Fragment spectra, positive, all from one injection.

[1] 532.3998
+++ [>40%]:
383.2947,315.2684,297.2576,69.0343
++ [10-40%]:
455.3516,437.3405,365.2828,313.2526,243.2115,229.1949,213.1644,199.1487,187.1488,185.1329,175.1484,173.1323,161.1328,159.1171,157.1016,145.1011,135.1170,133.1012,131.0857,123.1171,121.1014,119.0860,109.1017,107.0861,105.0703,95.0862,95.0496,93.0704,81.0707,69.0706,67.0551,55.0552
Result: Fragments: 383.2947 C26H39O2+, 297.2576 C22H33+. C32H54NO5+; most likely C32H50O5 as [M+NH4]+. No structure assigned. Collision energy 27.5.

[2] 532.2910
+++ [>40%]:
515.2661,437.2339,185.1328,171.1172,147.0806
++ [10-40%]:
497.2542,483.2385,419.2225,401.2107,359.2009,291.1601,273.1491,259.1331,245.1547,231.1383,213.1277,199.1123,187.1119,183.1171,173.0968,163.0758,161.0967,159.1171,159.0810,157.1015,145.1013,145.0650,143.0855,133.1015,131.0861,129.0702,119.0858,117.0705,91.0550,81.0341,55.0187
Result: Mass differences fit NH3 to 515.2661, H2O + NH3 to 497.2542. Ion formula probably C29H42NO8+. Collision energy 27.5.

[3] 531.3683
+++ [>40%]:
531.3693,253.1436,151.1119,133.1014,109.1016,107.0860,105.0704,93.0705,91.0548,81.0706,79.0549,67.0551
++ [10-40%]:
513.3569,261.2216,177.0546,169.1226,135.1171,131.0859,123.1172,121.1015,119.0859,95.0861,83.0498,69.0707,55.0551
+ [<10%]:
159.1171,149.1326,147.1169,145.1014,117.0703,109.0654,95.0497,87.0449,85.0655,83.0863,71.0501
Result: C32H51O6+; most likely C32H50O6 as [M+H]+. No structure assigned. Collision energy 27.5.

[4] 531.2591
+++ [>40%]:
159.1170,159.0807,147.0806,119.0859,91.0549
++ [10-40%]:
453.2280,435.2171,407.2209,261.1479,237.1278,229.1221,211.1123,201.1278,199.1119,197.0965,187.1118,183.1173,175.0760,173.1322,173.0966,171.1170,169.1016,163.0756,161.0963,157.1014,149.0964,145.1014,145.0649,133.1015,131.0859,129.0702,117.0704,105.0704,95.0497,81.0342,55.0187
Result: Ion formula probably C29H39O9+. Collision energy 27.5.

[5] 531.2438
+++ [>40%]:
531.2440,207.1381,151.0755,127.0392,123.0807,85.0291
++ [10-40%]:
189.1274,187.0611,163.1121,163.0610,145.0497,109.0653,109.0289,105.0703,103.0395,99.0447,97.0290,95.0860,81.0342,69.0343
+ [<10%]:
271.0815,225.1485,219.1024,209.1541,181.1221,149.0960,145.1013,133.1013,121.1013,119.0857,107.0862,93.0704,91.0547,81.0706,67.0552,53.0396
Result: Mass differences fit C12H20O10 to 207.1381. C25H39O12+; most likely C25H38O12 as [M+H]+. No structure assigned. Collision energy 27.5.
Ranked candidates for C25H38O12 [M+H]+: 0.32 CC1=CC(=O)CC(C)(C)C1(O)C=CC(C)OC1OC(COC(=O)CC(C)(O)CC(=O)O)C(O)C(O)C1O; 0.68 none of these

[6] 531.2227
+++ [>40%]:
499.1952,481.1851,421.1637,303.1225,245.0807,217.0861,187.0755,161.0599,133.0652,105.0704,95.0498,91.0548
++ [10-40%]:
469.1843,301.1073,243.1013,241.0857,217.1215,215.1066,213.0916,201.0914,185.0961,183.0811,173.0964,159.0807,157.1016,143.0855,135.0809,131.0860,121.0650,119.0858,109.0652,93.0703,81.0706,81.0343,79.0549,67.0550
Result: Peaks explained: 245.0807 C14H13O4+, 161.0599 C10H9O2+. C28H35O10+; most likely C28H34O10 as [M+H]+. No structure assigned. Collision energy 27.5.

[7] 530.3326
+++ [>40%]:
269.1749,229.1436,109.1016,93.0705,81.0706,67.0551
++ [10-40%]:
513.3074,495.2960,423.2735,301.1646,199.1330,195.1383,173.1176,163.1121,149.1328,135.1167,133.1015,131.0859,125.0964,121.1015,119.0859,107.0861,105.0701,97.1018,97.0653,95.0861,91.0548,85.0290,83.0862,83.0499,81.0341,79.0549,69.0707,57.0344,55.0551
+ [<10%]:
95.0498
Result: Mass differences fit NH3 to 513.3074, H2O + NH3 to 495.2960. C27H48NO9+; most likely C27H44O9 as [M+NH4]+. No structure assigned. Collision energy 27.5.

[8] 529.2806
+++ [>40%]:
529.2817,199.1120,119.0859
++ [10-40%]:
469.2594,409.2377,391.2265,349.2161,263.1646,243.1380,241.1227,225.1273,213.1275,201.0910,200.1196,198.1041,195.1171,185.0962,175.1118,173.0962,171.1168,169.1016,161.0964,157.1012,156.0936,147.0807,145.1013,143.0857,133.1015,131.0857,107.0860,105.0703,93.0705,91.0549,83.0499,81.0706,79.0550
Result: Ion formula probably C30H41O8+. Collision energy 27.5.

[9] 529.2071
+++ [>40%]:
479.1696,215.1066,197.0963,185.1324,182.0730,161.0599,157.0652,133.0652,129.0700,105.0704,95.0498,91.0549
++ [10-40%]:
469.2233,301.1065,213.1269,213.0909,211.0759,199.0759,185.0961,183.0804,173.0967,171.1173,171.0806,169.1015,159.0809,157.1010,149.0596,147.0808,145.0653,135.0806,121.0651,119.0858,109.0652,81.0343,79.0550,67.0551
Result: Ion formula probably C28H33O10+. Collision energy 27.5.

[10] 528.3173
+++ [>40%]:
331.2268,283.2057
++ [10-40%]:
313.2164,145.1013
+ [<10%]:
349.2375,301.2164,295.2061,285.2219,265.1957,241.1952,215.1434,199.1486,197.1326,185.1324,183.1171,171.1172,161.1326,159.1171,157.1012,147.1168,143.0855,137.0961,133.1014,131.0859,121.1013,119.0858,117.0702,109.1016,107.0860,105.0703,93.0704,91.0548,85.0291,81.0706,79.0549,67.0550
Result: Fragments: 331.2268 C21H31O3+, 283.2057 C20H27O+. Ion formula probably C27H46NO9+. Collision energy 27.5.

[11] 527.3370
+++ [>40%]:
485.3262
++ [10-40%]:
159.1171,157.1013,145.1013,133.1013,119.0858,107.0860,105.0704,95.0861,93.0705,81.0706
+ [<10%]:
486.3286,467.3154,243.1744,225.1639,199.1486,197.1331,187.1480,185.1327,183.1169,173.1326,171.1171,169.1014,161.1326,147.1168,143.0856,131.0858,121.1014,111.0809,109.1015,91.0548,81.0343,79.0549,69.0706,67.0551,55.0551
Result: Ranked ion formulas (unconfirmed): C32H47O6+ (96% of fragment height). Under C32H47O6+: fragment formulas: 485.3262 C30H45O5+, 159.1171 C12H15+, 119.0858 C9H11+, 107.0860 C8H11+, 95.0861 C7H11+, 93.0705 C7H9+. Collision energy 27.5.

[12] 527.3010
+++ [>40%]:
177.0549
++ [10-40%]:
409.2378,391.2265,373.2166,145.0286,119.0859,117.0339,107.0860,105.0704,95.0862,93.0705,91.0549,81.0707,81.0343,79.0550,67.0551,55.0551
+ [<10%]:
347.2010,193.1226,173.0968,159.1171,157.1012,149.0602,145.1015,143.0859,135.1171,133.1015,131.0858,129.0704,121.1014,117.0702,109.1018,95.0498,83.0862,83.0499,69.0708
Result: C31H43O7+; most likely C31H42O7 as [M+H]+. No structure assigned. Collision energy 27.5.

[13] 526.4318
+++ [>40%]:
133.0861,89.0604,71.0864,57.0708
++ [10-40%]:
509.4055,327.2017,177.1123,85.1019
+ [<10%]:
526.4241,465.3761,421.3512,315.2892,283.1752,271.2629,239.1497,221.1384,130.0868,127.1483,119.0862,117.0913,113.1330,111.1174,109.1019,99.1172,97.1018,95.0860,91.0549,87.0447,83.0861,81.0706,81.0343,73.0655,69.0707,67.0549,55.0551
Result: Mass differences fit NH3 to 509.4055. [M+NH4]+ of C27H56O8; a weak lead is CCCCCCCCCCCCCOCCOCCOCCOCCOCCOCCOCCO or something close to it. Likely class: Organooxygen compounds. Collision energy 27.5.
Ranked candidates for C27H56O8 [M+NH4]+: 0.67 CCCCCCCCCCCCCOCCOCCOCCOCCOCCOCCOCCO; 0.04 CC(C)CCCCCCCCCCOCCOCCOCCOCCOCCOCCOCCO; 0.29 none of these

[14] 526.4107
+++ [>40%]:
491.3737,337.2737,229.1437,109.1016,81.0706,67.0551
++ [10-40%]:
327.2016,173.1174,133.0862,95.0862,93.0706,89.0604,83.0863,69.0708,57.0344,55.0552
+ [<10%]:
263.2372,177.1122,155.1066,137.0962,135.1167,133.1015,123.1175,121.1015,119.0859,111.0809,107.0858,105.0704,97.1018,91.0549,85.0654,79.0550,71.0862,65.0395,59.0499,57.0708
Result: Mass differences fit H2O + NH3 to 491.3737. Ion formula probably C30H56NO6+. Collision energy 27.5.

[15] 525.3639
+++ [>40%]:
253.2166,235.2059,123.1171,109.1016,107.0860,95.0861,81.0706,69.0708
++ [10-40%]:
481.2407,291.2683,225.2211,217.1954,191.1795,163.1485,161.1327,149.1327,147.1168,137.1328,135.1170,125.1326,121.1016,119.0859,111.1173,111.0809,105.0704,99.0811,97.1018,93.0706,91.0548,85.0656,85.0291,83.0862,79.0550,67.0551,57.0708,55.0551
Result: Small ions: 123.1171 C9H15+, 121.1016 C9H13+, 109.1016 C8H13+, 107.0860 C8H11+, 95.0861 C7H11+, 93.0706 C7H9+, 83.0862 C6H11+, 81.0706 C6H9+. Ranked ion formulas (unconfirmed): C26H53O10+ (82% of fragment height). Top candidate: [M+H]+ of C26H52O10. Collision energy 27.5.

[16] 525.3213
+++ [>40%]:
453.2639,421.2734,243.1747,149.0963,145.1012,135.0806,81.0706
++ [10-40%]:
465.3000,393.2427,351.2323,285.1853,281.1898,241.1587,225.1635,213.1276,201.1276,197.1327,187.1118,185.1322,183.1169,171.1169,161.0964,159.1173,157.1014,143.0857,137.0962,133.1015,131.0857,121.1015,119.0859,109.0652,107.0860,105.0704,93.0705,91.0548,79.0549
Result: Ion formula probably C32H45O6+. Collision energy 27.5.

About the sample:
Organism listed for the study: Melia azedarach
Instrument: Q Exactive
Study: Reference metabolome of Melia azedarach, several tissues, redundant spectra removed
